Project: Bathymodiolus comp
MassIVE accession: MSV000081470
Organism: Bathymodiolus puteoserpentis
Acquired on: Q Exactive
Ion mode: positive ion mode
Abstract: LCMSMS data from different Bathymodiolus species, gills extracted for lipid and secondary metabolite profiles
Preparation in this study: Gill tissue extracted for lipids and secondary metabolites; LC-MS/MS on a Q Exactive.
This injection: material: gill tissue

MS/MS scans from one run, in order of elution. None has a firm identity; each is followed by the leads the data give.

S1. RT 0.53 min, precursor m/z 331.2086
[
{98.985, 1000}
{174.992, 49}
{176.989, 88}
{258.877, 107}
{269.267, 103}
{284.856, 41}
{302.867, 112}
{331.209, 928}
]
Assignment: Ion C15H32NaO6+, likely [M+Na]+ of C15H32O6; structure open. This ion alone may not settle the call. (p = 0.85)

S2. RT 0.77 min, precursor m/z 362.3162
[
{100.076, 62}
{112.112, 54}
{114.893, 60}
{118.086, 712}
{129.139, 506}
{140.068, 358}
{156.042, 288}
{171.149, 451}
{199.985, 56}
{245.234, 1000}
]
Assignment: Low-mass fragments fit 129.139 C7H17N2+, 118.086 C5H12NO2+, 112.112 C7H14N+, 100.076 C5H10NO+.

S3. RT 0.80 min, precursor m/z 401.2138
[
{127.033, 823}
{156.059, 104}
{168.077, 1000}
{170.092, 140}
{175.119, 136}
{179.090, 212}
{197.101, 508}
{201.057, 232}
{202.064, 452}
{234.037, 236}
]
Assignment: Low-mass fragments fit 170.092 C7H12N3O2+, 168.077 C7H10N3O2+.

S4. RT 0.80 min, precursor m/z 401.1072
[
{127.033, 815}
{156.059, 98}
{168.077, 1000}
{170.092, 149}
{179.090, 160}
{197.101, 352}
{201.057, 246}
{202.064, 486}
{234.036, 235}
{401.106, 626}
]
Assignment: Ion C14H21N6O4S2+, likely [M+H]+ of C14H20N6O4S2; structure open. Likely class: Carboxylic acids and derivatives. This scan alone may not settle the call. (p = 0.88).
Peak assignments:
401.106 = C14H21N6O4S2+ (precursor)
234.036 = C7H12N3O2S2+
202.064 = C7H12N3O2S+
170.092 = C7H12N3O2+
168.077 = C7H10N3O2+
156.059 = C6H10N3S+
127.033 = C5H7N2S+
Structure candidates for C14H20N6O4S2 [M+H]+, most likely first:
ovothiol A disulfide, Cn1cnc(SSc2ncn(C)c2CC(N)C(=O)O)c1CC(N)C(=O)O (0.30)
Cn1cnc(CC(N)C(=O)O)c1SSc1c(CC(N)C(=O)O)ncn1C (0.12)
none of these (0.58)

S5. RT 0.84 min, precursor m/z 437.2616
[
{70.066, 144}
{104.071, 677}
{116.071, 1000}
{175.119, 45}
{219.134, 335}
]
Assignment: Low-mass fragments fit 116.071 C5H10NO2+, 104.071 C4H10NO2+, 70.066 C4H8N+.

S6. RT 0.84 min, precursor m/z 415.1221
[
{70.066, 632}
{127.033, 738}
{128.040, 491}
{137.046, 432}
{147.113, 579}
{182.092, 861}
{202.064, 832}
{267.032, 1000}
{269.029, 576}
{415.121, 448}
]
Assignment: Low-mass fragments fit 147.113 C6H15N2O2+, 137.046 C5H5N4O+, 70.066 C4H8N+.

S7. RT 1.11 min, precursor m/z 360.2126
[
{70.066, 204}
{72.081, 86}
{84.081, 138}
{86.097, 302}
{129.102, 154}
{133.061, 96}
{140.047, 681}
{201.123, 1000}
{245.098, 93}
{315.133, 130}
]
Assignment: [M+H]+ of C16H29N3O6; a weak lead is Leu-Asp-Ile, CCC(C)C(NC(=O)C(CC(=O)O)NC(=O)C(N)CC(C)C)C(=O)O or something close to it. (p = 0.50).
Peak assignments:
201.123 = C9H17N2O3+
140.047 = C7H8O3+•
133.061 = C4H9N2O3+
129.102 = C6H13N2O+
86.097 = C5H12N+
84.081 = C5H10N+
72.081 = C4H10N+
70.066 = C4H8N+

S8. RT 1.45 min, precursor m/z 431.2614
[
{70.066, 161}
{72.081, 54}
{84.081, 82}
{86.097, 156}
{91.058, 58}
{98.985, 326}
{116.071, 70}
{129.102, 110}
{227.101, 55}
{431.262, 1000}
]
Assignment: Low-mass fragments fit 129.102 C6H13N2O+, 116.071 C5H10NO2+, 86.097 C5H12N+, 84.081 C5H10N+, 72.081 C4H10N+, 70.066 C4H8N+.

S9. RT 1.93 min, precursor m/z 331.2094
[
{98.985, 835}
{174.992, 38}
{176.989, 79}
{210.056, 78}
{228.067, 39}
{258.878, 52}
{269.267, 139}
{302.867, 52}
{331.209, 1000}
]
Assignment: Ion C15H32NaO6+, likely [M+Na]+ of C15H32O6; structure open. This ion alone may not settle the call. (p = 0.90)

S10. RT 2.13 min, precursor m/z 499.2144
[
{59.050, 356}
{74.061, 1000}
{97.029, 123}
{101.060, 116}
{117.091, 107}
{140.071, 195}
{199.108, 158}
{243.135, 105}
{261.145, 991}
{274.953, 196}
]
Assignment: Low-mass fragments fit 140.071 C7H10NO2+, 117.091 C6H13O2+, 101.060 C5H9O2+, 97.029 C5H5O2+, 74.061 C3H8NO+.

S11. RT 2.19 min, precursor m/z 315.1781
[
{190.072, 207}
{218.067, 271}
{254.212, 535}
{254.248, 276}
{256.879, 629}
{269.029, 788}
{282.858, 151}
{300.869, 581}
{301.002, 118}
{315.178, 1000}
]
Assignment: Unassigned.

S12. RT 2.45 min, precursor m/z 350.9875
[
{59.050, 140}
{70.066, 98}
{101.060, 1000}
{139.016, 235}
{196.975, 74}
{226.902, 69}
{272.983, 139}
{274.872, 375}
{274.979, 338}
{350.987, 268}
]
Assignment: Low-mass fragments fit 101.060 C5H9O2+, 70.066 C4H8N+.

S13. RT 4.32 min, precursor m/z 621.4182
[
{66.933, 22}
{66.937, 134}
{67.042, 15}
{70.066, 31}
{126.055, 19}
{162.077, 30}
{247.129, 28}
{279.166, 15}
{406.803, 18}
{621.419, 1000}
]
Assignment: Low-mass fragments fit 162.077 C6H12NO4+, 126.055 C6H8NO2+.

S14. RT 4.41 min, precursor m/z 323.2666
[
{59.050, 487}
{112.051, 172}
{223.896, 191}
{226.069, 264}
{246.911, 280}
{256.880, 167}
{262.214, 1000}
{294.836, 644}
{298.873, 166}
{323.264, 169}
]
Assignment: Best ion formula, uncertain: C17H36N2NaO2+. Some main peaks are unassigned, so the spectrum may be mixed.

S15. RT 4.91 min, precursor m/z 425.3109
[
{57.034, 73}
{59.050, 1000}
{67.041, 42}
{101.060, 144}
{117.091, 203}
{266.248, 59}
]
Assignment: [M+H]+ of C21H44O8, probably PPG (7), CC(O)COC(C)COC(C)COC(C)COC(C)COC(C)COC(C)CO. Likely class: Organooxygen compounds. (p = 0.72).
Peak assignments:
117.091 = C6H13O2+
101.060 = C5H9O2+
59.050 = C3H7O+
57.034 = C3H5O+
Structure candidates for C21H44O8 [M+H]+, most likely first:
PPG (7), CC(O)COC(C)COC(C)COC(C)COC(C)COC(C)COC(C)CO (0.72)
none of these (0.28)
